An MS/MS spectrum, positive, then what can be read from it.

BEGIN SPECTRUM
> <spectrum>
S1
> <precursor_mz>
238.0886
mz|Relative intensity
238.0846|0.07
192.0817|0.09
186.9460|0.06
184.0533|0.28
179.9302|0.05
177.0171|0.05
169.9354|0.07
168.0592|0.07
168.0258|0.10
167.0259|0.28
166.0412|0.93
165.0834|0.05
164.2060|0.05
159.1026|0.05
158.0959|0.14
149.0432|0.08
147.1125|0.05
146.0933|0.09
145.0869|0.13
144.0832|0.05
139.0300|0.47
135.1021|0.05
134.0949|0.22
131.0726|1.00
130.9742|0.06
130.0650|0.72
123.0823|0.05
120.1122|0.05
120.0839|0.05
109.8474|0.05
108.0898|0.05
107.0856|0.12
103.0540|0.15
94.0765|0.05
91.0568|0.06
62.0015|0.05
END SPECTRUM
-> Likely formula C12H15NO2S ([M+H]+, ion C12H16NO2S+). Class: Carboxylic acids and derivatives. This scan alone may not settle the call. RT = 4.2 min.
Fragment ions: 158.0959 = C11H12N+ (CH4O2S lost) | 134.0949 = C9H12N+ (C3H4O2S lost) | 130.0650 = C9H8N+ (C3H8O2S lost) | 107.0856 = C8H11+ (C4H5NO2S lost) | 103.0540 = C8H7+ (C4H9NO2S lost) | 91.0568 = C4H11S+ (C8H5NO2 lost) | 62.0015 = C4N+ (C8H16O2S lost)
Possible structures for C12H15NO2S [M+H]+ (probability): 15% 2-(3,4-dimethylphenyl)-1,3-thiazolidine-4-carboxylic acid, Cc1ccc(C2NC(C(=O)O)CS2)cc1C | 15% 2-(3,5-dimethylphenyl)-1,3-thiazolidine-4-carboxylic acid, Cc1cc(C)cc(C2NC(C(=O)O)CS2)c1 | 70% something else

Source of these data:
Sample origin: Homo sapiens
Acquired on: maXis
Method: aqueous extract, maXis
Material: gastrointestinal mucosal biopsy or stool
Title: Human dataset
Accession: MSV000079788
